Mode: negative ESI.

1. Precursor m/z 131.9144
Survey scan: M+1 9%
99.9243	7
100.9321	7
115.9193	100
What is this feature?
Likely inorganic or metal-containing ion. A better scan would help confirm this. RT 3.4 min. Energy setting: 21.5.

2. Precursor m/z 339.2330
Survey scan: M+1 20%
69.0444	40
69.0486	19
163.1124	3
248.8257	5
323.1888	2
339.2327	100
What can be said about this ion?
Ion formula C23H31O2-; adduct and structure open. A better scan would help confirm this. RT 3.4 min. Energy setting: 21.5.

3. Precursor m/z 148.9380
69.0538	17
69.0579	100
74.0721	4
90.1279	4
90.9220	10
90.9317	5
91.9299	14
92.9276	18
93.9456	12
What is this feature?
Likely inorganic or metal-containing ion. A better scan would help confirm this. The spectrum may be mixed. RT 3.4 min. Energy setting: 21.5.

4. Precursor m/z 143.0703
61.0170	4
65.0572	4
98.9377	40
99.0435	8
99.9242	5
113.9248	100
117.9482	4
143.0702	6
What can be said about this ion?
Likely inorganic or metal-containing ion. The spectrum may be mixed. RT 3.4 min. Energy setting: 21.5.

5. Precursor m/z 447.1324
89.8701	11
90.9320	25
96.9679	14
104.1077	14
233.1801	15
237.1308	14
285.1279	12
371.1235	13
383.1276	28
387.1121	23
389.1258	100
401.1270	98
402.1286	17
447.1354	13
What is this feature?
Neutral losses: CH2O2 to 401.1270, C2H4O2 to 387.1121. RT 3.4 min. Energy setting: 21.5.

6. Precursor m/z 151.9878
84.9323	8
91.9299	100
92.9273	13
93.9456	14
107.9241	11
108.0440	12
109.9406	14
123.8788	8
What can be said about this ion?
Likely inorganic or metal-containing ion. RT 3.5 min. Energy setting: 21.5.

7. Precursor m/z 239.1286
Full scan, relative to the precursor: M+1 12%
73.9638	5
93.0332	8
111.8926	6
112.9845	9
154.0621	10
157.8079	6
182.0572	6
182.0892	5
195.1382	100	C12H19O2- loss of CO2
223.0275	30
239.1275	26	C13H19O4- precursor
Identity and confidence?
Likely formula C13H20O4 ([M-H]-, ion C13H19O4-). A better scan would help confirm this. RT 3.5 min. Energy setting: 21.5.
Possible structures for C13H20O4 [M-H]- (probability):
CC(C)CC(=O)C1=C(O)C(CC(C)C)OC1=O (6%)
CC(C)(C)C(=O)C1(O)OC(=O)C=C1C(C)(C)C (in silico) (5%)
something else (89%)

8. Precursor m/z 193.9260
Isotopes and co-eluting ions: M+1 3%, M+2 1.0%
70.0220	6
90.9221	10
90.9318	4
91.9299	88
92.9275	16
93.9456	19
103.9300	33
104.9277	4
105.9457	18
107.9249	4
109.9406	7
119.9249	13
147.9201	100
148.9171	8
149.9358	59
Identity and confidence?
Likely inorganic or metal-containing ion. RT 3.5 min. Energy setting: 21.5.

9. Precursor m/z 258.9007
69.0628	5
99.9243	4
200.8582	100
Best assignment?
Likely inorganic or metal-containing ion. A better scan would help confirm this. RT 3.5 min. Energy setting: 21.5.

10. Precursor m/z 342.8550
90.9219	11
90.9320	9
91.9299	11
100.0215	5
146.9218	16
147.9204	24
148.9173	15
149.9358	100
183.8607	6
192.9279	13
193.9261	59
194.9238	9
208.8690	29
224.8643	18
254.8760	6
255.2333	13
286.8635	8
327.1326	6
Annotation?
Likely inorganic or metal-containing ion. RT 3.5 min. Energy setting: 21.5.

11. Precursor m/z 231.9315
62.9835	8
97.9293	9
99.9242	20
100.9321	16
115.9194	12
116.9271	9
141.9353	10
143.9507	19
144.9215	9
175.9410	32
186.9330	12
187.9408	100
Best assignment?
Likely inorganic or metal-containing ion. RT 3.5 min. Energy setting: 21.5.

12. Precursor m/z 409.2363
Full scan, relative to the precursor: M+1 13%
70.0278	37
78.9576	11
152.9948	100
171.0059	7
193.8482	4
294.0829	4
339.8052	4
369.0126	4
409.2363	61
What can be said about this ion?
Ion formula C19H38O7P-; adduct and structure open. A better scan would help confirm this. RT 3.5 min. Energy setting: 21.5.

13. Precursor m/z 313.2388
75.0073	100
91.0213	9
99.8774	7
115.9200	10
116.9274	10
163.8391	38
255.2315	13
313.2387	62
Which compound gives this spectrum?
Likely formula C18H34O4 ([M-H]-, ion C18H33O4-). RT 3.5 min. Energy setting: 21.5.

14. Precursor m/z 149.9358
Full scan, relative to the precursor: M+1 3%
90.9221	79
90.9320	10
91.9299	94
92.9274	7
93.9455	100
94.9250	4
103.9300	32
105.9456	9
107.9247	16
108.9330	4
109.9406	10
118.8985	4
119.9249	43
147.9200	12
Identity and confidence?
Likely inorganic or metal-containing ion. RT 3.5 min. Energy setting: 21.5.

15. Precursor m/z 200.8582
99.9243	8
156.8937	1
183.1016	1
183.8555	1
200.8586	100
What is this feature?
Likely inorganic or metal-containing ion. A better scan would help confirm this. RT 3.5 min. Energy setting: 21.5.

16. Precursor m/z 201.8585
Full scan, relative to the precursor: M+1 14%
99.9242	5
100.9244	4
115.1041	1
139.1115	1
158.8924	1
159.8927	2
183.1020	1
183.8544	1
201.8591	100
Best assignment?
Likely inorganic or metal-containing ion. RT 3.5 min. Energy setting: 21.5.

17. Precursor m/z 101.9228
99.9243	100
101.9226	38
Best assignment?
Likely inorganic or metal-containing ion. A better scan would help confirm this. The spectrum may be mixed. RT 3.5 min. Energy setting: 21.5.

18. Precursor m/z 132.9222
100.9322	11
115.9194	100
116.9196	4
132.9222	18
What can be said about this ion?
Likely inorganic or metal-containing ion. A better scan would help confirm this. RT 3.5 min. Energy setting: 21.5.

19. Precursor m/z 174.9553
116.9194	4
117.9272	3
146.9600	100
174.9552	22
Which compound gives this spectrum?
Likely inorganic or metal-containing ion. RT 3.5 min. Energy setting: 21.5.

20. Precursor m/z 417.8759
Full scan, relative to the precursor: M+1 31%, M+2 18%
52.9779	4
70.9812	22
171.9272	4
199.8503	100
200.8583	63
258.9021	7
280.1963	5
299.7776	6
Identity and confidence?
Likely inorganic or metal-containing ion. RT 3.5 min. Energy setting: 21.5.

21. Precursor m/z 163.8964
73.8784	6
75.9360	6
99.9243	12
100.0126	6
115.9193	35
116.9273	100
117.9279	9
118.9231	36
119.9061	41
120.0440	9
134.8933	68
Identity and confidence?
Likely inorganic or metal-containing ion. RT 3.5 min. Energy setting: 21.5.

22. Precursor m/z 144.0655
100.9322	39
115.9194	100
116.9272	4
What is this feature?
Likely inorganic or metal-containing ion. RT 3.5 min. Energy setting: 21.5.

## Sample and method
Species: Solanum lycopersicum
Instrument: Thermo Q Exactive Plus Orbitrap
Method: C30 reversed phase, negative mode
Extract: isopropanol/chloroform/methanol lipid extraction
Treatment: hypoxia (48 h waterlogging)
Strain: Moneymaker
Material: roots
Run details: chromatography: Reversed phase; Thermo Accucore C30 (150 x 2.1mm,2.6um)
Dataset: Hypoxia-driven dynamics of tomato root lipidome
